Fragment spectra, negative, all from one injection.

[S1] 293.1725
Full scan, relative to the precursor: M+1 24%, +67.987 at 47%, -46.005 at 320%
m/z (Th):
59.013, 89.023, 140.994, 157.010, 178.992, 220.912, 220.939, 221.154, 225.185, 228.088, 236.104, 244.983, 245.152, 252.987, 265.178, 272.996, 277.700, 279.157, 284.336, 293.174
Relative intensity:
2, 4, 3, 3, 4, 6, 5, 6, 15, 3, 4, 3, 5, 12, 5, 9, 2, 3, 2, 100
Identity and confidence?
The ion is C15H26NaO4-. Another ion of the same compound would help confirm this. Eluted at 442 s. Energy setting: 40.

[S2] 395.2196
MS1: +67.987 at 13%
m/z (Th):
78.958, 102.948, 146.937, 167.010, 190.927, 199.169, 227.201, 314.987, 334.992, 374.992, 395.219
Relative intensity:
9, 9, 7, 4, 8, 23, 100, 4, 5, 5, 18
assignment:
O3P-, -, -, C4H8O5P-, -, C12H23O2-, C14H27O2-, -, -, -, precursor
Best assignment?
Likely formula C18H37O7P ([M-H]-, ion C18H36O7P-). Class: Glycerophospholipids. Eluted at 443 s. Energy setting: 40.
Possible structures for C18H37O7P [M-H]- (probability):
  (2-methoxy-3-phosphonooxypropyl) tetradecanoate, CCCCCCCCCCCCCC(=O)OCC(COP(=O)(O)O)OC 0.09
  CCCCCCCCCCCCCC(=O)OCC(O)COP(=O)(O)OC (in silico) 0.04
  something else 0.87

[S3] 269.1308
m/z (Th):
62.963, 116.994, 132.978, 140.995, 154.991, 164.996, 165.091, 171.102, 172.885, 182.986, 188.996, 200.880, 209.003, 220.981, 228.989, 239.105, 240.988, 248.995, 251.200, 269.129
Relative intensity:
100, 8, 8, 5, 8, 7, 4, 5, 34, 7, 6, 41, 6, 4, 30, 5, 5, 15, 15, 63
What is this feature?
Best ion formula, uncertain: C14H22O3P-. The spectrum may be mixed. Eluted at 443 s. Energy setting: 40.

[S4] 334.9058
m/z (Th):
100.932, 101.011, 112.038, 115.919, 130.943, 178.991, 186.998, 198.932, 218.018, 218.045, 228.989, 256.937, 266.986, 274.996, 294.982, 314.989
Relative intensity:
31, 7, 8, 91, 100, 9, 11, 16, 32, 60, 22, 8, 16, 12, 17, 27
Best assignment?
Reads as inorganic or metal-containing ion. The spectrum may be mixed. Eluted at 442 s. Energy setting: 40.

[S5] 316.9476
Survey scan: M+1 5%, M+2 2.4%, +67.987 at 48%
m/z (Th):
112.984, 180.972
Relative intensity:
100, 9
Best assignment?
Reads as salt cluster ion (C5HO6F6Na2-). Eluted at 443 s. Energy setting: 40.

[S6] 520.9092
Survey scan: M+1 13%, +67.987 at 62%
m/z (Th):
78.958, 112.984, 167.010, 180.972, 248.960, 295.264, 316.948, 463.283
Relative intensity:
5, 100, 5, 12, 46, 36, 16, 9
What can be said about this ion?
Reads as inorganic or metal-containing ion. Eluted at 442 s. Energy setting: 40.

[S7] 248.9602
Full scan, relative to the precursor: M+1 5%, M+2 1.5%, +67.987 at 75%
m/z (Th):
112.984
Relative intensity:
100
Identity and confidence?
Reads as salt cluster ion (C4O4F6Na-). Eluted at 443 s. Energy setting: 40.

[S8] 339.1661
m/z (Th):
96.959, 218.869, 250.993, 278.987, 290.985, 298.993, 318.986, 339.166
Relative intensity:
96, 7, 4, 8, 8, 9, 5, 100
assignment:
HO4S-, -, -, -, -, -, -, precursor
Identity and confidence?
Likely formula C15H32O4S2 ([M-H]-, ion C15H31O4S2-). Class: Organic sulfuric acids and derivatives. The spectrum may be mixed. Eluted at 443 s. Energy setting: 40.
Possible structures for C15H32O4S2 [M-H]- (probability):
  CCCCCCCCCCCCSCCCOS(=O)(=O)O (in silico) 0.19
  something else 0.81

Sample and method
Species: Edwardsiella tarda
Instrument: Agilent 6470A
Medium: M9 minimal medium
Treatment: control (no arginine)
Material: Bacterial cells
Strain: ATCC 15947
Time: 5 h
Sample: chromatography: Normal phase; Agilent ZORBAX Eclipse Plus C18 (100 x 2.1 mm, 3.5 µm)
Data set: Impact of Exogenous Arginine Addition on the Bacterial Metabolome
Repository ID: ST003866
